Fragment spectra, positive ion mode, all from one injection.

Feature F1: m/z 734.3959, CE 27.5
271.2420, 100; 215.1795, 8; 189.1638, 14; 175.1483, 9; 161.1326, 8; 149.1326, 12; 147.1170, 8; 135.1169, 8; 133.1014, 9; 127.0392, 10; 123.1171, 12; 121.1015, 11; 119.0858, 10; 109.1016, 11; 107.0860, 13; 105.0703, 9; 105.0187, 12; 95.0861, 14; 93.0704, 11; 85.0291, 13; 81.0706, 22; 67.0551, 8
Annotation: Tentatively Lyciumoside IX, C=CC(C)(CCC=C(C)CCC=C(C)CCC=C(C)COC1OC(CO)C(O)C(O)C1O)OC1OC(COC(=O)CC(=O)O)C(O)C(O)C1O or a related isomer (C35H56O15, [M+NH4]+). (p = 0.51).
Peak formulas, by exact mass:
- 271.2420 C20H31+
- 215.1795 C16H23+
- 189.1638 C14H21+
- 175.1483 C13H19+
- 161.1326 C12H17+
- 149.1326 C11H17+
- 147.1170 C11H15+
- 135.1169 C10H15+
- 133.1014 C10H13+
- 127.0392 C6H7O3+
- 123.1171 C9H15+
- 121.1015 C9H13+
- 119.0858 C9H11+
- 109.1016 C8H13+
- 107.0860 C8H11+
- 105.0703 C8H9+
- 105.0187 C3H5O4+
- 95.0861 C7H11+
- 93.0704 C7H9+
- 85.0291 C4H5O2+
- 81.0706 C6H9+
- 67.0551 C5H7+
Structure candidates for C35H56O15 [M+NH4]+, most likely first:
- Lyciumoside IX, C=CC(C)(CCC=C(C)CCC=C(C)CCC=C(C)COC1OC(CO)C(O)C(O)C1O)OC1OC(COC(=O)CC(=O)O)C(O)C(O)C1O (0.11)
- something else (0.89)

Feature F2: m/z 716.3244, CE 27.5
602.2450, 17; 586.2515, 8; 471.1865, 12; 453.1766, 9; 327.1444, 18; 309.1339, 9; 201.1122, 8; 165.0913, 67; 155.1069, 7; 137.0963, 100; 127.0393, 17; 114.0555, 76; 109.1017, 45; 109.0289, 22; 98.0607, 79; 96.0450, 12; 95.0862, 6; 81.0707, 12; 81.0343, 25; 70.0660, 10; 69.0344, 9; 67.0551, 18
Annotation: Fragments with one fitting formula: 155.1069 C9H15O2+, 137.0963 C9H13O+, 127.0393 C6H7O3+, 114.0555 C5H8NO2+, 109.1017 C8H13+, 109.0289 C6H5O2+, 98.0607 C5H8NO+, 96.0450 C5H6NO+, 95.0862 C7H11+, 81.0707 C6H9+, 81.0343 C5H5O+. Formula candidates: C32H50N3O15+ (score 0.29, explains 89%). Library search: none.

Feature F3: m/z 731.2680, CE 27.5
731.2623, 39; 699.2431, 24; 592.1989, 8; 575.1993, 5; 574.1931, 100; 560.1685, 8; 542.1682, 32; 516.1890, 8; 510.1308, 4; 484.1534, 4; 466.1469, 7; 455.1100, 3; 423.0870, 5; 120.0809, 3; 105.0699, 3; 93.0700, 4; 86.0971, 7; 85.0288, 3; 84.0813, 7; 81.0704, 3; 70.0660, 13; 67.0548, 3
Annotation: Mass differences fit CH4O to 699.2431. Fragments with one fitting formula: 86.0971 C5H12N+, 84.0813 C5H10N+. Formula: undetermined. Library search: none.

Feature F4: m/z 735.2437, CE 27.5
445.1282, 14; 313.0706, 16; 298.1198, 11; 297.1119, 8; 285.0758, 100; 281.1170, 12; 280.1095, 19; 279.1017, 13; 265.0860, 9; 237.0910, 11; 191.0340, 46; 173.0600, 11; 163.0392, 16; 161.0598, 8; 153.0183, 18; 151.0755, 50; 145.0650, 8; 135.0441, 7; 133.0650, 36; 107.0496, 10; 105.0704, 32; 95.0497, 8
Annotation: Fragments with one fitting formula: 107.0496 C7H7O+, 105.0704 C8H9+, 95.0497 C6H7O+. Formula: undetermined. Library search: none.

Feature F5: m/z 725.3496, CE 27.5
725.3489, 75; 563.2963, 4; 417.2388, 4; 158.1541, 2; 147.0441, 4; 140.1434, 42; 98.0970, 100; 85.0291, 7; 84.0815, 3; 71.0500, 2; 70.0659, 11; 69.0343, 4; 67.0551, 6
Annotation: Fragments with one fitting formula: 140.1434 C9H18N+, 98.0970 C6H12N+, 85.0291 C4H5O2+. Formula candidates: C35H53N2O14+ (score 0.20, explains 73%). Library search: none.

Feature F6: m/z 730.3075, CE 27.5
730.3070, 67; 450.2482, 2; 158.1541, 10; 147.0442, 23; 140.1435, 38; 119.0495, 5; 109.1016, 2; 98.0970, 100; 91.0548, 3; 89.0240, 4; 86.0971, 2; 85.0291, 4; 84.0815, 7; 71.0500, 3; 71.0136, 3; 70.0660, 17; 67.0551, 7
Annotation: Fragments with one fitting formula: 158.1541 C9H20NO+, 140.1435 C9H18N+, 98.0970 C6H12N+, 84.0815 C5H10N+. Formula candidates: C37H48NO14+ (score 0.45, explains 77%). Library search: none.

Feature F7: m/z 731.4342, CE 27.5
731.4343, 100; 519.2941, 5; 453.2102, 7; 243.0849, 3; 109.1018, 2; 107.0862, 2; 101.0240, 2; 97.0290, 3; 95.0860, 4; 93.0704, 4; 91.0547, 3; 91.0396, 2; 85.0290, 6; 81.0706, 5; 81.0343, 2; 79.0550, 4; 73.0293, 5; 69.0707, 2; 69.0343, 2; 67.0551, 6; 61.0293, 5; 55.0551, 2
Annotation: Fragments with one fitting formula: 109.1018 C8H13+, 107.0862 C8H11+, 101.0240 C4H5O3+, 97.0290 C5H5O2+, 95.0860 C7H11+, 93.0704 C7H9+, 91.0547 C7H7+, 91.0396 C3H7O3+, 85.0290 C4H5O2+, 81.0706 C6H9+, 81.0343 C5H5O+, 79.0550 C6H7+. Often a marker: 91.0547 (benzyl or tropylium); isomers are possible. Formula: undetermined. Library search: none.

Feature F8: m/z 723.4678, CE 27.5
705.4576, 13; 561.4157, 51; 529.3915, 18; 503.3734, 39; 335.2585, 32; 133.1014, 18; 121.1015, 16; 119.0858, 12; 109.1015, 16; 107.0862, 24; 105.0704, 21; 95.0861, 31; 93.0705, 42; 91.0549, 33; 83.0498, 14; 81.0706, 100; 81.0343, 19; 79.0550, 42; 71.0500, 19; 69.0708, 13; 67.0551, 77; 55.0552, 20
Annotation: Ion formula probably C40H67O11+. (p = 0.56).
Peak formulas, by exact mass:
- 705.4576 C40H65O10+ (H2O lost)
- 561.4157 C34H57O6+
- 529.3915 C33H53O5+
- 503.3734 C31H51O5+
- 335.2585 C21H35O3+
- 133.1014 C10H13+
- 121.1015 C9H13+
- 119.0858 C9H11+
- 109.1015 C8H13+
- 107.0862 C8H11+
- 105.0704 C8H9+
- 95.0861 C7H11+
- 93.0705 C7H9+
- 91.0549 C7H7+
- 83.0498 C5H7O+
- 81.0706 C6H9+
- 81.0343 C5H5O+
- 79.0550 C6H7+
- 71.0500 C4H7O+
- 69.0708 C5H9+
- 67.0551 C5H7+
- 55.0552 C4H7+

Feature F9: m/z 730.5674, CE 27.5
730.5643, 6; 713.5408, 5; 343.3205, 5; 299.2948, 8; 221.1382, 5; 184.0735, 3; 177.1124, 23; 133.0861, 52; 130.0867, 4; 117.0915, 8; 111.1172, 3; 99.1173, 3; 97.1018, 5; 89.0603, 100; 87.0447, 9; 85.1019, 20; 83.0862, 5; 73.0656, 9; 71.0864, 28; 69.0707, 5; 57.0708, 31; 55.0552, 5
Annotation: Tentatively CCCCCCCCCCCCCCCOCCOCCOCCOCCOCCOCCOCCOCCOCCOCCOCCO or a related isomer (C37H76O12, [M+NH4]+). Class: Organooxygen compounds. (p = 0.52).
Peak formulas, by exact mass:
- 730.5643 precursor
- 299.2948 C19H39O2+
- 221.1382 C10H21O5+
- 177.1124 C8H17O4+
- 133.0861 C6H13O3+
- 117.0915 C6H13O2+
- 97.1018 C7H13+
- 89.0603 C4H9O2+
- 87.0447 C4H7O2+
- 85.1019 C6H13+
- 83.0862 C6H11+
- 73.0656 C4H9O+
- 71.0864 C5H11+
- 69.0707 C5H9+
- 57.0708 C4H9+
- 55.0552 C4H7+
Structure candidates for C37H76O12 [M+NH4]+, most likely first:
- CCCCCCCCCCCCCCCOCCOCCOCCOCCOCCOCCOCCOCCOCCOCCOCCO (0.37)
- something else (0.63)

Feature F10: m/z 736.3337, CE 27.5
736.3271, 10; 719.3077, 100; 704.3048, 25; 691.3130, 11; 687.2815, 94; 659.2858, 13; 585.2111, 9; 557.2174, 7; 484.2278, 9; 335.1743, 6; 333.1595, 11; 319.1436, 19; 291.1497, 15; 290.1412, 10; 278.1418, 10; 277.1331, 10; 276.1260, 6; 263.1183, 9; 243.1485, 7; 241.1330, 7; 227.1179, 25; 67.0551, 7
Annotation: Mass differences fit NH3 to 719.3077, CH3NO to 691.3130. Formula: undetermined. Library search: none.

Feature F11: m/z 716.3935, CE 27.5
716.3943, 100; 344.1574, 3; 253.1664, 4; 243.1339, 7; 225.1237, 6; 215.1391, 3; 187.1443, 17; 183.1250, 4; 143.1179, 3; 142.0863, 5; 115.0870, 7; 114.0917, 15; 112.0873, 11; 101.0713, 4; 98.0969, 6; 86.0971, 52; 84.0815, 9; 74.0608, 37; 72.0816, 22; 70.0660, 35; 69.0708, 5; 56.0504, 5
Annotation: Fragments with one fitting formula: 143.1179 C7H15N2O+, 142.0863 C7H12NO2+, 115.0870 C5H11N2O+, 114.0917 C6H12NO+, 112.0873 C5H10N3+, 101.0713 C4H9N2O+, 98.0969 C6H12N+, 86.0971 C5H12N+, 84.0815 C5H10N+. Often a marker: 86.0971 (leucine or isoleucine immonium), 84.0815 (lysine or pipecolate immonium); isomers are possible. Formula: undetermined. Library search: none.

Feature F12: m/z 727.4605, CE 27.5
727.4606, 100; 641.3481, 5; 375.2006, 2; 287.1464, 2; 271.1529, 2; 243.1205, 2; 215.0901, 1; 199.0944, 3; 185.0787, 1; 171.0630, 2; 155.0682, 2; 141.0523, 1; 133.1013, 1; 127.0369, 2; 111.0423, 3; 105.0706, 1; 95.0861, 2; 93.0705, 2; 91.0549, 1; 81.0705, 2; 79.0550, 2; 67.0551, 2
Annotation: Fragments with one fitting formula: 133.1013 C10H13+, 105.0706 C8H9+, 95.0861 C7H11+, 93.0705 C7H9+, 91.0549 C7H7+, 81.0705 C6H9+, 79.0550 C6H7+. Often a marker: 91.0549 (benzyl or tropylium); isomers are possible. Formula: undetermined. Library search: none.

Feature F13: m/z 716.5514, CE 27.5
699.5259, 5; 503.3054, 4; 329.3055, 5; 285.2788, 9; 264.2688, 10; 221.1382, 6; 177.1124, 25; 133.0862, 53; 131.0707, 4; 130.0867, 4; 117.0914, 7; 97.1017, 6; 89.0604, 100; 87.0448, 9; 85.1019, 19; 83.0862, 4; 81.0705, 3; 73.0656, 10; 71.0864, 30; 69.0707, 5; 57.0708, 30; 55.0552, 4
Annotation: Tentatively CCCCCCCCCCCCCCOCCOCCOCCOCCOCCOCCOCCOCCOCCOCCOCCO or a related isomer (C36H74O12, [M+NH4]+). (p = 0.55).
Peak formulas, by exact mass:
- 699.5259 C36H75O12+ (NH3 lost)
- 329.3055 C20H41O3+
- 285.2788 C18H37O2+
- 264.2688 C18H34N+
- 221.1382 C10H21O5+
- 177.1124 C8H17O4+
- 133.0862 C6H13O3+
- 131.0707 C6H11O3+
- 117.0914 C6H13O2+
- 97.1017 C7H13+
- 89.0604 C4H9O2+
- 87.0448 C4H7O2+
- 85.1019 C6H13+
- 73.0656 C4H9O+
- 71.0864 C5H11+
- 69.0707 C5H9+
- 57.0708 C4H9+
- 55.0552 C4H7+
Structure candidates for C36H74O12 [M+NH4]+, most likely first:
- CCCCCCCCCCCCCCOCCOCCOCCOCCOCCOCCOCCOCCOCCOCCOCCO (0.55)
- something else (0.45)

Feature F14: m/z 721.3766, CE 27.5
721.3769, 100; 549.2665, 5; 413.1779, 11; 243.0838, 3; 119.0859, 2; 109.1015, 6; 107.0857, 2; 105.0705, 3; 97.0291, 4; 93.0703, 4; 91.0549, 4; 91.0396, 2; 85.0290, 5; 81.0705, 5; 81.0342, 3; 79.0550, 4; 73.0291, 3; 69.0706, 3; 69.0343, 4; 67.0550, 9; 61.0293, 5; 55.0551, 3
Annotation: Fragments with one fitting formula: 119.0859 C9H11+, 109.1015 C8H13+, 107.0857 C8H11+, 105.0705 C8H9+, 97.0291 C5H5O2+, 93.0703 C7H9+, 91.0549 C7H7+, 91.0396 C3H7O3+, 85.0290 C4H5O2+, 81.0705 C6H9+, 81.0342 C5H5O+, 79.0550 C6H7+, 73.0291 C3H5O2+, 69.0706 C5H9+. Often a marker: 91.0549 (benzyl or tropylium); isomers are possible. Formula: undetermined. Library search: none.

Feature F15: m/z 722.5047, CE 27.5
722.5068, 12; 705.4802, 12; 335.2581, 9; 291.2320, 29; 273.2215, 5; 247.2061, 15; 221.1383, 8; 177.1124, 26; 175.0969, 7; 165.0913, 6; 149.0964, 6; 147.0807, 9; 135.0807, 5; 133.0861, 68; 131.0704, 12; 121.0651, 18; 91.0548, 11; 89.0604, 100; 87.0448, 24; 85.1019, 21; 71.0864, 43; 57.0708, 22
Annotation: Tentatively CCCCCCCCCc1ccc(OCCOCCOCCOCCOCCOCCOCCOCCOCCOCCOCCO)cc1 or a related isomer (C37H68O12, [M+NH4]+). (p = 0.52).
Peak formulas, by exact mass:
- 722.5068 precursor
- 705.4802 C37H69O12+ (NH3 lost)
- 335.2581 C21H35O3+
- 291.2320 C19H31O2+
- 273.2215 C19H29O+
- 247.2061 C17H27O+
- 221.1383 C10H21O5+
- 177.1124 C8H17O4+
- 175.0969 C8H15O4+
- 165.0913 C10H13O2+
- 149.0964 C10H13O+
- 147.0807 C10H11O+
- 135.0807 C9H11O+
- 133.0861 C6H13O3+
- 131.0704 C6H11O3+
- 121.0651 C8H9O+
- 91.0548 C7H7+
- 89.0604 C4H9O2+
- 87.0448 C4H7O2+
- 85.1019 C6H13+
- 71.0864 C5H11+
- 57.0708 C4H9+
Structure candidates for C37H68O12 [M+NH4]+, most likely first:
- CCCCCCCCCc1ccc(OCCOCCOCCOCCOCCOCCOCCOCCOCCOCCOCCO)cc1 (0.37)
- CCCCCCC(C)(C)c1ccc(OCCOCCOCCOCCOCCOCCOCCOCCOCCOCCOCCO)cc1 (0.11)
- CCC(C)CCC(CC)c1ccc(OCCOCCOCCOCCOCCOCCOCCOCCOCCOCCOCCO)cc1 (0.06)
- something else (0.46)

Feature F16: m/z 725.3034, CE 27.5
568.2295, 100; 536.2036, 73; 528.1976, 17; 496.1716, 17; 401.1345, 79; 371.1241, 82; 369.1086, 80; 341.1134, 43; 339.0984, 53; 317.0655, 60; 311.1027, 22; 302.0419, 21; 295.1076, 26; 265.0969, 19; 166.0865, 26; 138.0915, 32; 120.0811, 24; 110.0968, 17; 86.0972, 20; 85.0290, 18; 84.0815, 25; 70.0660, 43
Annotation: Fragments with one fitting formula: 138.0915 C8H12NO+, 120.0811 C8H10N+, 110.0968 C7H12N+, 86.0972 C5H12N+, 85.0290 C4H5O2+, 84.0815 C5H10N+. Often a marker: 120.0811 (phenylalanine immonium), 86.0972 (leucine or isoleucine immonium), 84.0815 (lysine or pipecolate immonium); isomers are possible. Formula candidates: C36H45N4O12+ (score 0.08, explains 87%). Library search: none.

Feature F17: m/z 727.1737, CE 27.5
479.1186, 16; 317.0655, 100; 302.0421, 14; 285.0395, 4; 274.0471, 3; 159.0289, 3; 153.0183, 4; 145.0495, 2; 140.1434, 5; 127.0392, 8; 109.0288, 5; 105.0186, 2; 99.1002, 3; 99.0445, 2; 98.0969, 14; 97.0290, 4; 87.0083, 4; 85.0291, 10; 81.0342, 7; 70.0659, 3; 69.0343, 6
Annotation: Likely formula C31H34O20 ([M+H]+, ion C31H35O20+).

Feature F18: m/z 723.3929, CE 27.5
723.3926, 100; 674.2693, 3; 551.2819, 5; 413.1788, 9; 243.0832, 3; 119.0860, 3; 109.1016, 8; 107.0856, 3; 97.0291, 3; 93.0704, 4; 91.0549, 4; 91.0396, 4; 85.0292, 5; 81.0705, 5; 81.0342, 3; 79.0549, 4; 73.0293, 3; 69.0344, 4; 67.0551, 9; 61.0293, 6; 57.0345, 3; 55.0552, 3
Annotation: Fragments with one fitting formula: 119.0860 C9H11+, 109.1016 C8H13+, 107.0856 C8H11+, 97.0291 C5H5O2+, 93.0704 C7H9+, 91.0549 C7H7+, 91.0396 C3H7O3+, 85.0292 C4H5O2+, 81.0705 C6H9+, 81.0342 C5H5O+, 79.0549 C6H7+. Often a marker: 91.0549 (benzyl or tropylium); isomers are possible. Formula: undetermined. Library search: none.

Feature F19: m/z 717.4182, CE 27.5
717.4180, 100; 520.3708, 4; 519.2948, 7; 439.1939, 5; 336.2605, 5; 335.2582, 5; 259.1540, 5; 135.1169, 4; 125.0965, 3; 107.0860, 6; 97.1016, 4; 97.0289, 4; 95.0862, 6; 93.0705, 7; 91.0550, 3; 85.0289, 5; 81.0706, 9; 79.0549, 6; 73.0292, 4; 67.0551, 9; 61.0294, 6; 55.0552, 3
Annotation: Likely formula C38H62O11 ([M+Na]+, ion C38H62NaO11+). (p = 0.74).
Peak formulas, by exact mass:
- 717.4180 precursor
- 519.2948 C27H44NaO8+
- 439.1939 C20H32NaO9+
- 335.2582 C21H35O3+
- 259.1540 C13H23O5+
- 135.1169 C10H15+
- 125.0965 C8H13O+
- 107.0860 C8H11+
- 97.1016 C7H13+
- 97.0289 C5H5O2+
- 95.0862 C7H11+
- 93.0705 C7H9+
- 91.0550 C7H7+
- 85.0289 C4H5O2+
- 81.0706 C6H9+
- 79.0549 C6H7+
- 73.0292 C3H5O2+
- 67.0551 C5H7+
- 61.0294 C2H5O2+
- 55.0552 C4H7+

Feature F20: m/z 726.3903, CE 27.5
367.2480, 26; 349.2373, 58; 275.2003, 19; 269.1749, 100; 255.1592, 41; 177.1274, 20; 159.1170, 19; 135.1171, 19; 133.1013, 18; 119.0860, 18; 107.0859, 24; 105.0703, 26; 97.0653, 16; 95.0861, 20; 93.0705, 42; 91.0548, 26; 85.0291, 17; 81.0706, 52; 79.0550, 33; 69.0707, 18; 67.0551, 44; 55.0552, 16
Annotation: Ion formula probably C33H60NO16+. (p = 0.59).
Peak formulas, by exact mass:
- 367.2480 C21H35O5+
- 349.2373 C21H33O4+
- 269.1749 C15H25O4+
- 255.1592 C14H23O4+
- 177.1274 C12H17O+
- 159.1170 C12H15+
- 135.1171 C10H15+
- 133.1013 C10H13+
- 119.0860 C9H11+
- 107.0859 C8H11+
- 105.0703 C8H9+
- 97.0653 C6H9O+
- 95.0861 C7H11+
- 93.0705 C7H9+
- 91.0548 C7H7+
- 85.0291 C4H5O2+
- 81.0706 C6H9+
- 79.0550 C6H7+
- 69.0707 C5H9+
- 67.0551 C5H7+
- 55.0552 C4H7+

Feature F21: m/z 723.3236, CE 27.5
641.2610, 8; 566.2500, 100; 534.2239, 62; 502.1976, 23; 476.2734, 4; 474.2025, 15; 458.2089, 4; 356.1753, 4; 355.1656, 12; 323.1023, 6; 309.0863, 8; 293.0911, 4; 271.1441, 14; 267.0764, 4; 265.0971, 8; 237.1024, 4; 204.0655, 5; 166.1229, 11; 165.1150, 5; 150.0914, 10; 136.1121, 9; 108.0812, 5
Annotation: Fragments with one fitting formula: 166.1229 C10H16NO+, 150.0914 C9H12NO+, 136.1121 C9H14N+. Formula: undetermined. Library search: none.

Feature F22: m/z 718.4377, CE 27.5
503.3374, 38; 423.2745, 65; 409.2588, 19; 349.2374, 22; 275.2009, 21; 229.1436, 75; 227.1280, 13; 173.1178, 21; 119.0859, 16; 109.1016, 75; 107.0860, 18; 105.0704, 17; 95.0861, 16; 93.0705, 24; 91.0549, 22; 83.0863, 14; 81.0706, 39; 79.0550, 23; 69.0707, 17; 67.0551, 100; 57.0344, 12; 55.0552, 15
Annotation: Likely formula C36H60O13 ([M+NH4]+, ion C36H64NO13+). (p = 0.77).
Peak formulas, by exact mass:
- 423.2745 C24H39O6+
- 409.2588 C23H37O6+
- 349.2374 C21H33O4+
- 275.2009 C18H27O2+
- 229.1436 C12H21O4+
- 227.1280 C12H19O4+
- 173.1178 C9H17O3+
- 119.0859 C9H11+
- 109.1016 C8H13+
- 107.0860 C8H11+
- 105.0704 C8H9+
- 95.0861 C7H11+
- 93.0705 C7H9+
- 91.0549 C7H7+
- 83.0863 C6H11+
- 81.0706 C6H9+
- 79.0550 C6H7+
- 69.0707 C5H9+
- 67.0551 C5H7+
- 57.0344 C3H5O+
- 55.0552 C4H7+

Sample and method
Organism listed for the study: Sedum alfredii
Acquired on: Q Exactive
Title: Reference metabolome of Sedum alfredii, several tissues, redundant spectra removed
